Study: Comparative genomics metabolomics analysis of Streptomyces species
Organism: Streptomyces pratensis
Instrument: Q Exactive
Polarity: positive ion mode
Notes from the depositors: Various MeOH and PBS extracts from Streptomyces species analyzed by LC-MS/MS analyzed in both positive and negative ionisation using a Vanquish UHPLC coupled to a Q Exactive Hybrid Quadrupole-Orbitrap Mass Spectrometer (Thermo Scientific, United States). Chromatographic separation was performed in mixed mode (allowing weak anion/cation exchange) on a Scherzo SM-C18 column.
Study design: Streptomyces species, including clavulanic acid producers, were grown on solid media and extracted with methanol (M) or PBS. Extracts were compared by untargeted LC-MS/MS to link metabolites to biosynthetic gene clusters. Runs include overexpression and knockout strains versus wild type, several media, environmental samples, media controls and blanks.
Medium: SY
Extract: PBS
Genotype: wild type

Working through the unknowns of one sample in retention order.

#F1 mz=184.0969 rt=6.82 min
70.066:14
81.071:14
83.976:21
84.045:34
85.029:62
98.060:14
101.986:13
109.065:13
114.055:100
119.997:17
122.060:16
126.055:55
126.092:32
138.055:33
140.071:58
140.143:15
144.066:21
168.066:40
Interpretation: Ion formula probably C9H14NO3+.
Peak assignments: 70.066: C4H8N+; 81.071: C6H9+; 84.045: C4H6NO+; 85.029: C4H5O2+ loss of C5H9NO; 98.060: C5H8NO+ loss of C4H6O2; 109.065: C7H9O+ loss of C2H5NO2; 114.055: C5H8NO2+ loss of C4H6O; 122.060: C7H8NO+ loss of C2H6O2; 126.055: C6H8NO2+ loss of C3H6O; 126.092: C7H12NO+ loss of C2H2O2; 138.055: C7H8NO2+ loss of C2H6O; 140.071: C7H10NO2+ loss of C2H4O; 144.066: C6H10NO3+ loss of C3H4; 168.066: C8H10NO3+ loss of CH4

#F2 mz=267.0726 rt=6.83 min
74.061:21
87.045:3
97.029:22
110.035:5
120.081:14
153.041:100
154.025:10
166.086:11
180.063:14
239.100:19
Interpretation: C10H11N4O5+; most likely C10H10N4O5 as [M+H]+. No structure assigned.
Peak assignments: 97.029: C5H5O2+; 110.035: C4H4N3O+; 120.081: C8H10N+; 153.041: C5H5N4O2+; 154.025: C5H4N3O3+

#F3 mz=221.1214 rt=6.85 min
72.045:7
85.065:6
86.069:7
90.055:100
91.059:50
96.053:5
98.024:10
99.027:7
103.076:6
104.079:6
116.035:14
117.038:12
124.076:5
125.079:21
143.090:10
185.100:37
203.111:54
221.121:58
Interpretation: Composition C9H18NO5+; not identified further. What was isolated is the M+1 isotope of that ion.

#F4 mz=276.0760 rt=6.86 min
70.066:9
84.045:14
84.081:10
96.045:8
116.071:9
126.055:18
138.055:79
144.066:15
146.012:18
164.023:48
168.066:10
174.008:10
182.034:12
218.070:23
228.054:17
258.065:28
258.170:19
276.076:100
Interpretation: By mass alone: 168.066 C8H10NO3+, 144.066 C6H10NO3+, 138.055 C7H8NO2+, 126.055 C6H8NO2+, 116.071 C5H10NO2+, 96.045 C5H6NO+, 84.081 C5H10N+, 84.045 C4H6NO+, 70.066 C4H8N+. No formula scored well. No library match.

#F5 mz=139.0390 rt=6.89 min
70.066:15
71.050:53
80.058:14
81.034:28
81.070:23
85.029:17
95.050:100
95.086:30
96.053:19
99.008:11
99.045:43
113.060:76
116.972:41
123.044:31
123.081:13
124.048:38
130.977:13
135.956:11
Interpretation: Precursor loses CO2 to 95.050. By mass alone: 123.044 C7H7O2+, 99.045 C5H7O2+, 99.008 C4H3O3+, 95.050 C6H7O+, 85.029 C4H5O2+, 81.034 C5H5O+, 71.050 C4H7O+. No formula scored well. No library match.

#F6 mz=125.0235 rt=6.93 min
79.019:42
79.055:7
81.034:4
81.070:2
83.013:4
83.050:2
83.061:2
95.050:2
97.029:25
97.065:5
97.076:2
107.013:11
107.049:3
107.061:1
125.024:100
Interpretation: C6H5O3+; most likely C6H4O3 as [M+H]+. No structure assigned.
Possible structures for C6H4O3 [M+H]+ (probability): 2,5-Furandicarboxaldehyde, O=Cc1ccc(C=O)o1: 12%; 6-oxopyran-3-carbaldehyde, O=Cc1ccc(=O)oc1: 4%; 2-(5-oxofuran-2-ylidene)acetaldehyde, O=CC=C1C=CC(=O)O1: 4%; 7,8-dioxabicyclo[4.2.0]octa-1,3,5-trien-2-ol, Oc1cccc2ooc12: 3%; something else: 77%
Peak assignments: 79.019: C5H3O+ loss of CH2O2; 81.034: C5H5O+ loss of CO2; 83.013: C4H3O2+ loss of C2H2O; 97.029: C5H5O2+ loss of CO; 125.024: C6H5O3+ precursor

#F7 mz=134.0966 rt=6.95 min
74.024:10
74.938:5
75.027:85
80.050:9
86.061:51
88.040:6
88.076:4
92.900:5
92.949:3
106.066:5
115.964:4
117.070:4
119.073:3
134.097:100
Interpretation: Ion formula probably C9H12N+. Some main peaks are unassigned, so the spectrum may be mixed.

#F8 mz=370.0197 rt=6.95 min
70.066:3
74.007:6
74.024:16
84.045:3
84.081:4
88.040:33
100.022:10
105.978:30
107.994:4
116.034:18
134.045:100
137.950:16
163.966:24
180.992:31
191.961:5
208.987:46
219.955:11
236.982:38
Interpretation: By mass alone: 116.034 C4H6NO3+, 88.040 C3H6NO2+, 74.024 C2H4NO2+. No formula scored well. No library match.

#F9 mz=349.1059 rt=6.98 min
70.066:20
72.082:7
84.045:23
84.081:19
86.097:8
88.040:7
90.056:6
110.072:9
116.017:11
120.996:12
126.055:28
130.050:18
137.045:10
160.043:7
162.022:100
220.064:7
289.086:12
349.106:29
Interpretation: Precursor loses C2H4O2 to 289.086. By mass alone: 130.050 C5H8NO3+, 126.055 C6H8NO2+, 110.072 C5H8N3+, 90.056 C3H8NO2+, 88.040 C3H6NO2+, 86.097 C5H12N+, 84.081 C5H10N+, 84.045 C4H6NO+, 72.082 C4H10N+. Ranked ion formulas (unconfirmed): C13H21N2O7S+ (score 0.10, explains 86%). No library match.

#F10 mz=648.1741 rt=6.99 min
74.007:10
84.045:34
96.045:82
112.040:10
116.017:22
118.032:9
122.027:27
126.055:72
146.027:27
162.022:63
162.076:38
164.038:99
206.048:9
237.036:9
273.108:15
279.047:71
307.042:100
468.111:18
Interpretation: Precursor loses C6H12O6 to 468.111. By mass alone: 126.055 C6H8NO2+, 112.040 C5H6NO2+, 96.045 C5H6NO+, 84.045 C4H6NO+. No formula scored well. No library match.

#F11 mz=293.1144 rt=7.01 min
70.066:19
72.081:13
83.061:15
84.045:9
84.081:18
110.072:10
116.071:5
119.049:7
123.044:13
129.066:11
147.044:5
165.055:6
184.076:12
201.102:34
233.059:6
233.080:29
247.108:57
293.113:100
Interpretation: C14H17N2O5+; most likely C14H16N2O5 as [M+H]+. No structure assigned. Likely class: Carboxylic acids and derivatives.
Peak assignments: 70.066: C4H8N+; 72.081: C4H10N+; 83.061: C4H7N2+; 84.045: C4H6NO+; 84.081: C5H10N+; 116.071: C5H10NO2+; 119.049: C8H7O+; 123.044: C7H7O2+; 129.066: C5H9N2O2+; 147.044: C9H7O2+; 165.055: C9H9O3+; 184.076: C12H10NO+; 201.102: C12H13N2O+ loss of C2H4O4; 233.080: C13H13O4+ loss of CH4N2O; 247.108: C13H15N2O3+ loss of CH2O2; 293.113: C14H17N2O5+ precursor

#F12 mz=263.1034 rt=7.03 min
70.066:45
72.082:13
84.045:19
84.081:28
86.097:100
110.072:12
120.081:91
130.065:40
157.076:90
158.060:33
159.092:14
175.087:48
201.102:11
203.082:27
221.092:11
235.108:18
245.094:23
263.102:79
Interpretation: Precursor loses H2O to 245.094, CO to 235.108, C2H2O to 221.092, C2H4O2 to 203.082. Ranked ion formulas (unconfirmed): C13H15N2O4+ (score 0.77, explains 77%). The first would be C13H14N2O4 as [M+H]+. Assuming C13H15N2O4+: assigned ions: 235.108 C12H15N2O3+, 221.092 C11H13N2O3+, 203.082 C11H11N2O2+, 201.102 C12H13N2O+, 175.087 C10H11N2O+, 159.092 C10H11N2+, 158.060 C10H8NO+, 157.076 C10H9N2+, 130.065 C9H8N+, 120.081 C8H10N+, 84.081 C5H10N+, 84.045 C4H6NO+, 72.082 C4H10N+, 70.066 C4H8N+. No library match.

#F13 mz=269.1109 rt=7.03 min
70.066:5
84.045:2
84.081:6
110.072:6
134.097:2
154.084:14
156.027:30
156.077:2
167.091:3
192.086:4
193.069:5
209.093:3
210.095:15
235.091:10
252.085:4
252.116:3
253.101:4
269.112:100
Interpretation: Ion formula probably C10H18N2NaO5+.
Possible structures for C10H18N2O5 [M+Na]+ (probability): aspartylleucine, CC(C)CC(NC(=O)C(N)CC(=O)O)C(=O)O: 14%; COC(=O)C(NC(=O)C(N)CC(=O)O)C(C)C: 6%; something else: 80%
Peak assignments: 70.066: C4H8N+; 84.045: C4H6NO+; 84.081: C5H10N+; 134.097: C9H12N+; 154.084: C6H13NNaO2+; 156.027: C4H7NNaO4+; 209.093: C10H13N2O3+ loss of H5NaO2; 252.085: C10H15NNaO5+ loss of NH3; 269.112: C10H18N2NaO5+ precursor

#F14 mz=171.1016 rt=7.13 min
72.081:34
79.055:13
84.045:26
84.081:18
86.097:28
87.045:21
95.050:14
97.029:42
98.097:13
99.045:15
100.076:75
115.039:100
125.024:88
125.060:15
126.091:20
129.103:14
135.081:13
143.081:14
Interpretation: Precursor loses 2 H2O to 135.081, C2H6O to 125.060, C4H8 to 115.039. By mass alone: 143.081 C6H11N2O2+, 129.103 C6H13N2O+, 126.091 C7H12NO+, 125.060 C7H9O2+, 115.039 C5H7O3+, 100.076 C5H10NO+, 99.045 C5H7O2+, 98.097 C6H12N+, 97.029 C5H5O2+, 95.050 C6H7O+, 87.045 C4H7O2+, 79.055 C6H7+. No formula scored well. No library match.

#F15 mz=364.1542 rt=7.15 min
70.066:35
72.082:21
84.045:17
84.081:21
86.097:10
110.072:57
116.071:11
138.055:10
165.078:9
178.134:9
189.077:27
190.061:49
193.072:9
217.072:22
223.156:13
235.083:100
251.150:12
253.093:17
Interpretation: Composition C14H26N3O6S+; not identified further. A better scan would help confirm this.
Peak assignments: 70.066: C4H8N+; 72.082: C4H10N+; 84.045: C4H6NO+; 84.081: C5H10N+; 86.097: C5H12N+; 110.072: C5H8N3+; 116.071: C5H10NO2+; 138.055: C7H8NO2+; 178.134: C10H16N3+; 190.061: C9H8N3O2+; 217.072: C9H13O6+; 251.150: C11H23O6+
